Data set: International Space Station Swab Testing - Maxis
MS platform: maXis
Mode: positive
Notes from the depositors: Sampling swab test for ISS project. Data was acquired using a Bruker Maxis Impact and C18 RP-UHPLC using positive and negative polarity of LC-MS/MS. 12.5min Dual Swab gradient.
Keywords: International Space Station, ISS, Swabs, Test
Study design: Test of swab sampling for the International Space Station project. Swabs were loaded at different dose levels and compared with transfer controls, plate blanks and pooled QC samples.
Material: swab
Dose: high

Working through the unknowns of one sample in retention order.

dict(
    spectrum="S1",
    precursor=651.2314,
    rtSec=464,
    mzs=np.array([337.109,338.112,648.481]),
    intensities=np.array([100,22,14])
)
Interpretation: Candidate ion formulas, none certain: C31H39O15+ (61% of fragment height). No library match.

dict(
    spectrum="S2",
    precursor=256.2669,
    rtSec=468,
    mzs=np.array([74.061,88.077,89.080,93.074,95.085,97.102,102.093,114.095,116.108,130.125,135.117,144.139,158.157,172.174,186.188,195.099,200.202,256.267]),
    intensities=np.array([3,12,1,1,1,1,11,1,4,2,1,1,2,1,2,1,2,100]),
    annotation=["C3H8NO+","C4H10NO+","","","C7H11+","C7H13+","C5H12NO+","","C6H14NO+","","C10H15+","C8H18NO+","","","C11H24NO+ loss of C5H10","","C12H26NO+ loss of C4H8","C16H34NO+ precursor"]
)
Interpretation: [M+H]+ of C16H33NO; a weak lead is amylamine-C11:0, CCCCCCCCCCC(=O)NCCCCC or something close to it. Likely class: Fatty Acyls. This scan alone may not settle the call. (p = 0.65)

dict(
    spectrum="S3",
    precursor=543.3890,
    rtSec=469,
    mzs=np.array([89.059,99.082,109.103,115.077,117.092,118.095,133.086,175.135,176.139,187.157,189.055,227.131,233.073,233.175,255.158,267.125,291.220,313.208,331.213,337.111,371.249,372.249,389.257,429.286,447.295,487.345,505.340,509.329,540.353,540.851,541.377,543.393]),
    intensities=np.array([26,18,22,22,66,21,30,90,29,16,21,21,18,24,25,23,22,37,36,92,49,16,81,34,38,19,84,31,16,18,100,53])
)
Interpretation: Small ions: 109.103 C8H13+, 89.059 C4H9O2+. Often a marker: 89.059 (polyethylene glycol unit); isomers are possible. No formula scored well. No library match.

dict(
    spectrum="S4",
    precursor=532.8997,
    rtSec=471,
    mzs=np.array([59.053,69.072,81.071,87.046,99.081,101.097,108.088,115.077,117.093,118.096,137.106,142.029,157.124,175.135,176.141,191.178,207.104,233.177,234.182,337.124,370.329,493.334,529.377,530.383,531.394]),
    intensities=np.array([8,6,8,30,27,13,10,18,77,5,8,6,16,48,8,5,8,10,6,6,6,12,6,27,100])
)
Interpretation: Small ions: 87.046 C4H7O2+, 81.071 C6H9+. No formula scored well. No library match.

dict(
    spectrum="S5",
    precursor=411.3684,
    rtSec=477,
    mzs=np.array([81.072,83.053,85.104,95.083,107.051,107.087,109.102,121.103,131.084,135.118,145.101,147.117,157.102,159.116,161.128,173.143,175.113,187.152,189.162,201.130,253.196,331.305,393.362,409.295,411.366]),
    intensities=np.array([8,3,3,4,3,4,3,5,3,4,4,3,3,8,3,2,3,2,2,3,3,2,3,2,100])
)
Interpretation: Losses from the precursor: H2O to 393.362. Small ions: 135.118 C10H15+, 121.103 C9H13+, 109.102 C8H13+, 107.087 C8H11+. No formula scored well. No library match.

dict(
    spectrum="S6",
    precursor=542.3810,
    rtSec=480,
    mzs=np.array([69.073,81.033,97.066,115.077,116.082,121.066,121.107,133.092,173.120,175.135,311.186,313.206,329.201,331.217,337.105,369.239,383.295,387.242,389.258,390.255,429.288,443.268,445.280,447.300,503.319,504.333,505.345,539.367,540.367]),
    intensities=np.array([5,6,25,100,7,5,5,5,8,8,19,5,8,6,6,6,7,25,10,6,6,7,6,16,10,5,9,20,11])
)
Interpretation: Small ions: 115.077 C6H11O2+. Candidate ion formulas, none certain: C33H52NO5+ (84% of fragment height). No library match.

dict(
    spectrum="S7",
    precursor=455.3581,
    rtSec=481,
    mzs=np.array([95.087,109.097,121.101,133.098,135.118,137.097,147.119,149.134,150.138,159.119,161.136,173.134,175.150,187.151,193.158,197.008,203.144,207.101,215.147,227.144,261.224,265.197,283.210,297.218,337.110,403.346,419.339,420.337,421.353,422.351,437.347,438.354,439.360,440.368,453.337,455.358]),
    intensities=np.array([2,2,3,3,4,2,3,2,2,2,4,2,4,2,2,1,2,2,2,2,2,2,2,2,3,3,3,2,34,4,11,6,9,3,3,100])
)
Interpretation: Losses from the precursor: H2O to 437.347. Small ions: 149.134 C11H17+, 135.118 C10H15+, 95.087 C7H11+. Candidate ion formulas, none certain: C27H51O3S+ (79% of fragment height). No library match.

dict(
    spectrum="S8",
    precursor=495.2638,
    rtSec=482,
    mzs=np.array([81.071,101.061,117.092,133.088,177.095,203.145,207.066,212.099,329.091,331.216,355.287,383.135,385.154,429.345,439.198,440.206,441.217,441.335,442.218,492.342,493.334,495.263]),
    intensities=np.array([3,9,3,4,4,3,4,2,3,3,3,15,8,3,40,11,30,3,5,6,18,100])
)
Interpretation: The ion is C30H40O4P+. This scan alone may not settle the call.
